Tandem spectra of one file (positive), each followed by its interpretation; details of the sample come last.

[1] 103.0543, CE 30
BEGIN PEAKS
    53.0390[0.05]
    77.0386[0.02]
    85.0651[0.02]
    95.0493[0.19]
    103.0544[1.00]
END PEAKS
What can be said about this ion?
Composition C8H7+; not identified further. tR 3.9 min.

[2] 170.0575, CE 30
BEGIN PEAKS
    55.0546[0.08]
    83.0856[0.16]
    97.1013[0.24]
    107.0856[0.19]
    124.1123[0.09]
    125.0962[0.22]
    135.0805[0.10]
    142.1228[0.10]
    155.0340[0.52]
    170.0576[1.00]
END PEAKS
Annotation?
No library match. No confident formula. Low-mass fragments fit 155.0340 C7H7O4+, 55.0546 C4H7+. The spectrum may be mixed. tR 4.0 min.

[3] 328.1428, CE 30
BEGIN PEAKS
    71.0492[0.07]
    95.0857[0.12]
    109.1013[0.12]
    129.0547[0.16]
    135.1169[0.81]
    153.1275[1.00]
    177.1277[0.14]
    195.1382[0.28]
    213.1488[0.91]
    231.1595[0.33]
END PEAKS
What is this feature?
C12H26NO7S+; most likely C12H22O7S as [M+NH4]+. No structure assigned. Estimated probability 0.78. tR 4.1 min.
Assigned peaks: 231.1595 = C12H23O4+ loss of H3NO3S | 177.1277 = C12H17O+ | 153.1275 = C10H17O+ | 135.1169 = C10H15+ | 129.0547 = C6H9O3+ | 109.1013 = C8H13+ | 95.0857 = C7H11+ | 71.0492 = C4H7O+

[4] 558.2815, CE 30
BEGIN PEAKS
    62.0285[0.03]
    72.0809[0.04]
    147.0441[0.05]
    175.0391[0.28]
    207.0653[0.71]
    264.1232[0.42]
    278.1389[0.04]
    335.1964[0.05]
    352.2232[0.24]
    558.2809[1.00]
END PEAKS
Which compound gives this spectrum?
[M+H]+ of C29H39N3O8; a weak lead is N(1),N(8)-bis(sinapoyl)-spermidine, COc1cc(C=CC(=O)NCCCCNCCCNC(=O)C=Cc2cc(OC)c(O)c(OC)c2)cc(OC)c1O or something close to it. Estimated probability 0.51. tR 3.9 min.
Structure candidates for C29H39N3O8 [M+H]+, most likely first: N(1),N(8)-bis(sinapoyl)-spermidine, COc1cc(C=CC(=O)NCCCCNCCCNC(=O)C=Cc2cc(OC)c(O)c(OC)c2)cc(OC)c1O: 33% | COc1cc(C=CC(=O)NCCCCN(CCCN)C(=O)C=Cc2cc(OC)c(O)c(OC)c2)cc(OC)c1O: 11% | COc1cc(C=CC(=O)NCCCN(CCCCN)C(=O)C=Cc2cc(OC)c(O)c(OC)c2)cc(OC)c1O: 9% | other: 47%
Assigned peaks: 558.2809 = precursor | 352.2232 = C18H30N3O4+ | 335.1964 = C18H27N2O4+ | 278.1389 = C15H20NO4+ | 264.1232 = C14H18NO4+ | 207.0653 = C11H11O4+ | 175.0391 = C10H7O3+ | 147.0441 = C9H7O2+ | 72.0809 = C4H10N+

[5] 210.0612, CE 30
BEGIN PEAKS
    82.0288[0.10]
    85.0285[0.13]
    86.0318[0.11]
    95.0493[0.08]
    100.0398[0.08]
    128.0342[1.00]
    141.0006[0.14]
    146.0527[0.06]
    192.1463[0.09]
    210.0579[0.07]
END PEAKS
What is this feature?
C6H12NO7+; most likely C6H11NO7 as [M+H]+. No structure assigned. Estimated probability 0.76. tR 4.1 min.
Assigned peaks: 128.0342 = C5H6NO3+ loss of CH6O4 | 100.0398 = C4H6NO2+ | 85.0285 = C4H5O2+ | 82.0288 = C4H4NO+

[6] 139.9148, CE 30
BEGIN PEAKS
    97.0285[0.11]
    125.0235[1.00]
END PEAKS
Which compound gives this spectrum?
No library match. No confident formula. tR 3.8 min.

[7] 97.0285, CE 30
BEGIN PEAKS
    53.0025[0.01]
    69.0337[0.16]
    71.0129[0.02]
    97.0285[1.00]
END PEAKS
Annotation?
C5H5O2+; most likely C5H4O2 as [M+H]+. No structure assigned. Estimated probability 0.86. tR 3.9 min.
Structure candidates for C5H4O2 [M+H]+, most likely first: 4-Pyrone, O=c1ccocc1: 7% | 2,5-dioxabicyclo[4.1.0]hepta-1(6),3-diene, C1=COC2=C(C2)O1: 5% | other: 88%
Assigned peaks: 97.0285 = precursor | 71.0129 = C3H3O2+ loss of C2H2 | 69.0337 = C4H5O+ loss of CO

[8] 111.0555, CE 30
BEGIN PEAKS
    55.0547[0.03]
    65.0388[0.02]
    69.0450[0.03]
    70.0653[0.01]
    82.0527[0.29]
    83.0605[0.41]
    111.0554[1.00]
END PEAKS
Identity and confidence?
[M+H]+ of C5H6N2O; best candidate, uncertain: Imidazole-4-acetaldehyde, O=CCc1c[nH]cn1. Likely class: Azoles. Estimated probability 0.66. tR 3.7 min.
Structure candidates for C5H6N2O [M+H]+, most likely first: Imidazole-4-acetaldehyde, O=CCc1c[nH]cn1: 66% | other: 34%
Assigned peaks: 111.0554 = precursor | 83.0605 = C4H7N2+ loss of CO | 69.0450 = C3H5N2+ loss of C2H2O | 55.0547 = C4H7+ loss of CN2O

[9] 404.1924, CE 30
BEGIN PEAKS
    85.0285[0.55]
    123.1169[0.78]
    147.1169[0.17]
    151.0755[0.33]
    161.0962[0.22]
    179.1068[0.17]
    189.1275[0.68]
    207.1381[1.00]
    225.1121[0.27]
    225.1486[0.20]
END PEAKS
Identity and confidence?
C18H30NO9+; most likely C18H26O9 as [M+NH4]+. No structure assigned. A better scan would help confirm this. Estimated probability 0.81. The spectrum may be mixed. tR 3.9 min.
Assigned peaks: 225.1486 = C13H21O3+ | 225.1121 = C12H17O4+ | 207.1381 = C13H19O2+ | 189.1275 = C13H17O+ | 179.1068 = C11H15O2+ | 161.0962 = C11H13O+ | 151.0755 = C9H11O2+ | 147.1169 = C11H15+ | 123.1169 = C9H15+ | 85.0285 = C4H5O2+

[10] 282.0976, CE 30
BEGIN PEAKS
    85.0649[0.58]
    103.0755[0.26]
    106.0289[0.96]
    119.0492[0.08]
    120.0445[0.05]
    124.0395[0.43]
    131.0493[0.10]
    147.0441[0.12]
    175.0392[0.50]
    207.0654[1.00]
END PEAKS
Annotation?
[M+H]+ of C13H15NO6; a weak lead is COc1cc(C=CC(=O)NCC(=O)O)cc(OC)c1O or something close to it. Estimated probability 0.51. The spectrum may be mixed. tR 3.8 min.
Structure candidates for C13H15NO6 [M+H]+, most likely first: COc1cc(C=CC(=O)NCC(=O)O)cc(OC)c1O: 41% | COc1cc(C=CC(=O)O)cc(OC)c1OC(=O)CN (in silico): 7% | other: 52%
Assigned peaks: 207.0654 = C11H11O4+ loss of C2H5NO2 | 175.0392 = C10H7O3+ | 147.0441 = C9H7O2+ | 131.0493 = C9H7O+ | 124.0395 = C6H6NO2+ | 120.0445 = C7H6NO+ | 119.0492 = C8H7O+ | 106.0289 = C6H4NO+ | 103.0755 = C5H11O2+ | 85.0649 = C5H9O+

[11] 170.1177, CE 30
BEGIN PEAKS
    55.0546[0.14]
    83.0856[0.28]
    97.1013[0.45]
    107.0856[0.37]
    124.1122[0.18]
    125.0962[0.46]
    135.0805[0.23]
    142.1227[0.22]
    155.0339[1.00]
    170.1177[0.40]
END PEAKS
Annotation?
Composition C9H16NO2+; not identified further. Estimated probability 1.00. The spectrum may be mixed. tR 4.0 min.
Structure candidates for C9H17NO3 [M+H-H2O]+, most likely first: 9-amino-9-oxononanoic acid, NC(=O)CCCCCCCC(=O)O: 10% | other: 90%
Assigned peaks: 170.1177 = precursor | 142.1227 = C8H16NO+ loss of CO | 135.0805 = C9H11O+ loss of H2O + NH3 | 125.0962 = C8H13O+ loss of CH3NO | 124.1122 = C8H14N+ loss of CH2O2 | 107.0856 = C8H11+ loss of CH5NO2 | 97.1013 = C7H13+ loss of C2H3NO2 | 83.0856 = C6H11+ loss of C3H5NO2 | 55.0546 = C4H7+

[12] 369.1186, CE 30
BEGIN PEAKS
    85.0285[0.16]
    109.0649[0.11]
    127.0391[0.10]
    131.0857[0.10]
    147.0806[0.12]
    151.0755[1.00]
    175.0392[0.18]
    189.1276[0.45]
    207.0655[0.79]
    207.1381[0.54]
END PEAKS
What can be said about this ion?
[M+H-H2O]+ of C17H22O10; a weak lead is Sinapic acid O-glucoside, COc1cc(C=CC(=O)O)cc(OC)c1OC1OC(CO)C(O)C(O)C1O or something close to it. Estimated probability 0.51. The spectrum may be mixed. tR 3.7 min.
Structure candidates for C17H22O10 [M+H-H2O]+, most likely first: Sinapic acid O-glucoside, COc1cc(C=CC(=O)O)cc(OC)c1OC1OC(CO)C(O)C(O)C1O: 26% | other: 74%
Assigned peaks: 207.1381 = C13H19O2+ | 207.0655 = C11H11O4+ | 189.1276 = C13H17O+ | 175.0392 = C10H7O3+ | 151.0755 = C9H11O2+ | 147.0806 = C10H11O+ | 131.0857 = C10H11+ | 127.0391 = C6H7O3+ | 109.0649 = C7H9O+ | 85.0285 = C4H5O2+

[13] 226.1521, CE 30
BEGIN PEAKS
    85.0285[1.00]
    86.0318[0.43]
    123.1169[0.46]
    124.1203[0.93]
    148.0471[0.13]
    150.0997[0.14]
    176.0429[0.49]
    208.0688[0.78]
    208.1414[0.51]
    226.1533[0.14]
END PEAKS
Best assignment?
Composition C13H21O3+; not identified further. What was isolated is the M+1 isotope of that ion. tR 3.8 min.

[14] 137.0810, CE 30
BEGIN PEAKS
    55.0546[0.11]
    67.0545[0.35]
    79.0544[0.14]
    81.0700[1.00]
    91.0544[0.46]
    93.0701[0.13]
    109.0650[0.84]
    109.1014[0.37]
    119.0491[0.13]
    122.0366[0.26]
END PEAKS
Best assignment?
Composition C5H13O4+; not identified further. A better scan would help confirm this. tR 4.0 min.

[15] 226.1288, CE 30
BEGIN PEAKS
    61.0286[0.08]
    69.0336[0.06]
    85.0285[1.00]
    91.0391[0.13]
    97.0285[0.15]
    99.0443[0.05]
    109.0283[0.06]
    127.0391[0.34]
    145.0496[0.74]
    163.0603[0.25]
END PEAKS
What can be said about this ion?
[M+NH4]+ of C8H16O6; a weak lead is Eleutheroside C, CCOC1OC(CO)C(O)C(O)C1O or something close to it. Likely class: Organooxygen compounds. Estimated probability 0.63. tR 4.0 min.
Structure candidates for C8H16O6 [M+NH4]+, most likely first: Eleutheroside C, CCOC1OC(CO)C(O)C(O)C1O: 63% | 5-ethoxy-2-(hydroxymethyl)oxane-3,4,5-triol, CCOC1(O)COC(CO)C(O)C1O: 5% | other: 32%
Assigned peaks: 163.0603 = C6H11O5+ loss of C2H9NO | 145.0496 = C6H9O4+ loss of C2H11NO2 | 127.0391 = C6H7O3+ loss of C2H13NO3 | 109.0283 = C6H5O2+ | 99.0443 = C5H7O2+ | 97.0285 = C5H5O2+ | 91.0391 = C3H7O3+ | 85.0285 = C4H5O2+ | 69.0336 = C4H5O+ | 61.0286 = C2H5O2+

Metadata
Organism: Arabidopsis thaliana
Mass spectrometer: Thermo Q Exactive HF hybrid Orbitrap
Sample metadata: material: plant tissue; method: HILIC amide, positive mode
Project: Arabidopsis Nit1 knockout metabolomics
